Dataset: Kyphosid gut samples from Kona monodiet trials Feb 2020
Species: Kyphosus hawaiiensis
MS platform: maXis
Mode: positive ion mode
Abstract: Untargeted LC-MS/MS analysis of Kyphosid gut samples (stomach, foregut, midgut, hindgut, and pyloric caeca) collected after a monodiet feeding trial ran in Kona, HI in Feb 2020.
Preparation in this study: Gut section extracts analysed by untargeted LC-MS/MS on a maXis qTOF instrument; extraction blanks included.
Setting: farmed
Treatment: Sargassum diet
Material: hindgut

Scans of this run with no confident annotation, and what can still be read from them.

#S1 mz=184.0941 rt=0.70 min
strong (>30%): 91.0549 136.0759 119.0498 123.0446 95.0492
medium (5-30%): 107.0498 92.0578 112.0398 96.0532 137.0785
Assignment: Ion formula probably C7H15NNaO3+. Another ion of the same compound would help confirm this. Much of the strong signal is not assigned to this ion.

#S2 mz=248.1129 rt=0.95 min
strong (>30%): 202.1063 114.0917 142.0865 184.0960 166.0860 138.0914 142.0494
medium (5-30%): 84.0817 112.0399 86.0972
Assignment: Likely formula C10H17NO6 ([M+H]+, ion C10H18NO6+). Class: Carboxylic acids and derivatives. Confidence 0.99.
Peak assignments: 166.0860 = C9H12NO2+; 142.0865 = C7H12NO2+; 142.0494 = C6H8NO3+; 138.0914 = C8H12NO+; 114.0917 = C6H12NO+; 112.0399 = C5H6NO2+; 86.0972 = C5H12N+; 84.0817 = C5H10N+
Candidates for C10H17NO6 [M+H]+, with the chance of each: 0.11 CCCC(NC(CCC(=O)O)C(=O)O)C(=O)O (in silico); 0.06 Valinopine, CC(C)C(NC(CCC(=O)O)C(=O)O)C(=O)O; 0.03 2-[(4-carboxy-3-methylbutyl)amino]butanedioic acid, CC(CCNC(CC(=O)O)C(=O)O)CC(=O)O; 0.80 none of these

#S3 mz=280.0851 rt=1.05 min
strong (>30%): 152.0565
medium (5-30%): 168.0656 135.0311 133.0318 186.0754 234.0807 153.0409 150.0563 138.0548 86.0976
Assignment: Losses from the precursor: CH2O2 to 234.0807. Low-mass fragments fit 138.0548 C7H8NO2+.

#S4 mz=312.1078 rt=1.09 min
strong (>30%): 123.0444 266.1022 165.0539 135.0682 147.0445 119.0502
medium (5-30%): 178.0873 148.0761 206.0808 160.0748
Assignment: Likely O=C(O)CCC(NC(Cc1ccc(O)cc1)C(=O)O)C(=O)O or a close isomer (C14H17NO7, [M+H]+). Class: Carboxylic acids and derivatives. Confidence 0.76.
Peak assignments: 266.1022 = C13H16NO5+; 206.0808 = C11H12NO3+; 178.0873 = C10H12NO2+; 148.0761 = C9H10NO+; 147.0445 = C9H7O2+; 135.0682 = C8H9NO+•; 123.0444 = C7H7O2+; 119.0502 = C8H7O+
Candidates for C14H17NO7 [M+H]+, with the chance of each: 0.27 O=C(O)CCC(NC(Cc1ccc(O)cc1)C(=O)O)C(=O)O; 0.73 none of these

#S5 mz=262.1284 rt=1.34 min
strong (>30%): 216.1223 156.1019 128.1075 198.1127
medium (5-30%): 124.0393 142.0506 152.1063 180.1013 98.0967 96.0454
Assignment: Likely formula C11H19NO6 ([M+H]+, ion C11H20NO6+). Class: Carboxylic acids and derivatives. Confidence 0.99.
Peak assignments: 198.1127 = C10H16NO3+; 156.1019 = C8H14NO2+; 142.0506 = C6H8NO3+; 128.1075 = C7H14NO+; 124.0393 = C6H6NO2+; 98.0967 = C6H12N+; 96.0454 = C5H6NO+

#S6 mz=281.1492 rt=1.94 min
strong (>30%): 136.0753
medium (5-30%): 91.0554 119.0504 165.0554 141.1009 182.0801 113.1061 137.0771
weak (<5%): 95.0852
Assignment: Likely formula C14H20N2O4 ([M+H]+, ion C14H21N2O4+). Class: Carboxylic acids and derivatives. A better scan would help confirm this. Confidence 0.80.
Peak assignments: 165.0554 = C9H9O3+; 136.0753 = C8H10NO+; 119.0504 = C8H7O+; 95.0852 = C7H11+; 91.0554 = C7H7+
Candidates for C14H20N2O4 [M+H]+, with the chance of each: 0.11 Val-Tyr, CC(C)C(N)C(=O)NC(Cc1ccc(O)cc1)C(=O)O; 0.07 2-(5-aminopentanoylamino)-3-(4-hydroxyphenyl)propanoic acid, NCCCCC(=O)NC(Cc1ccc(O)cc1)C(=O)O; 0.05 Tyrosyl-Valine, CC(C)C(NC(=O)C(N)Cc1ccc(O)cc1)C(=O)O; 0.77 none of these

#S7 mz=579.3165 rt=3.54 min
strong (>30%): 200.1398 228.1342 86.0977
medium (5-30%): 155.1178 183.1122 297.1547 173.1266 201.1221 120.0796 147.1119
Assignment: Low-mass fragments fit 155.1178 C8H15N2O+.

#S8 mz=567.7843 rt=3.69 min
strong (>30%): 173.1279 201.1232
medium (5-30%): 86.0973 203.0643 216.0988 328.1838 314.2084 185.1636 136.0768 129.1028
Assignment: Low-mass fragments fit 129.1028 C6H13N2O+.

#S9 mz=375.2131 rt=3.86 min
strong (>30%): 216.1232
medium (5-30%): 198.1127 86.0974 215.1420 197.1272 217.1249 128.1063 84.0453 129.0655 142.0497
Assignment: Likely formula C17H30N2O7 ([M+H]+, ion C17H31N2O7+). Class: Carboxylic acids and derivatives. Confidence 0.76.
Peak assignments: 216.1232 = C10H18NO4+; 198.1127 = C10H16NO3+; 142.0497 = C6H8NO3+; 129.0655 = C5H9N2O2+; 86.0974 = C5H12N+; 84.0453 = C4H6NO+

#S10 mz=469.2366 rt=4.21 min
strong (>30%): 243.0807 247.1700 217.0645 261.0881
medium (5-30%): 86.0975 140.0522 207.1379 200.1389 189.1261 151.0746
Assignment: Not annotated.

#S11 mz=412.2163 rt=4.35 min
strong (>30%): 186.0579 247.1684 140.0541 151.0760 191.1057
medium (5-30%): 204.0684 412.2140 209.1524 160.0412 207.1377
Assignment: Ion formula probably C21H34NO5S+. Confidence 0.65.
Peak assignments: 412.2140 = precursor; 207.1377 = C13H19O2+; 204.0684 = C8H14NO3S+; 186.0579 = C8H12NO2S+; 151.0760 = C9H11O2+; 140.0541 = C7H10NS+

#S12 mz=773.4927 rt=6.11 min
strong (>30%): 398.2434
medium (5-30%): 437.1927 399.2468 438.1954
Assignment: Ion formula probably C42H66N6NaO6+. Confidence 0.59.
Peak assignments: 437.1927 = C20H26N6NaO4+

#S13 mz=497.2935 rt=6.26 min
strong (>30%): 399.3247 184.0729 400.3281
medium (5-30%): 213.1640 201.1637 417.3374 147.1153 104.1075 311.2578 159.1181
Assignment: Losses from the precursor: SO3 to 417.3374. Low-mass fragments fit 104.1075 C5H14NO+.

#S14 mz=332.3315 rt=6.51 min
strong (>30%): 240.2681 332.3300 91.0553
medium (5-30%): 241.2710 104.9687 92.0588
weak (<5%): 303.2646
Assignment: Ion formula probably C23H42N+. This spectrum alone may not be enough to confirm it.

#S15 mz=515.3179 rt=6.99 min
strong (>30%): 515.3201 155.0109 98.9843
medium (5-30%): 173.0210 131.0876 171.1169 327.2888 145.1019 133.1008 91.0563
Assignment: Low-mass fragments fit 171.1169 C13H15+, 145.1019 C11H13+.

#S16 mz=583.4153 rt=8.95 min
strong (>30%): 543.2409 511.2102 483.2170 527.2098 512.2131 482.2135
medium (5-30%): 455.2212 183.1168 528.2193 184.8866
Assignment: Ion formula probably C40H55O3+. A better scan would help confirm this. Much of the strong signal is not assigned to this ion.

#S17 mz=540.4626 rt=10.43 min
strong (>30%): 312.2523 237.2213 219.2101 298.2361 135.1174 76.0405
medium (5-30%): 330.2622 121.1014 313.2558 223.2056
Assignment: The ion is C32H62NO5+. A better scan would help confirm this.

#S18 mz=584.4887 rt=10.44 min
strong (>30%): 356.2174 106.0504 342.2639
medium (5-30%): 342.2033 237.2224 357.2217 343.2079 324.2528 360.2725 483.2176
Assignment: Low-mass fragments fit 106.0504 C3H8NO3+.

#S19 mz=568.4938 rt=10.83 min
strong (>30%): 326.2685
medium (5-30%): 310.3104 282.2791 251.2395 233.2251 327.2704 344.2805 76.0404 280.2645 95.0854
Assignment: The ion is C34H66NO5+.
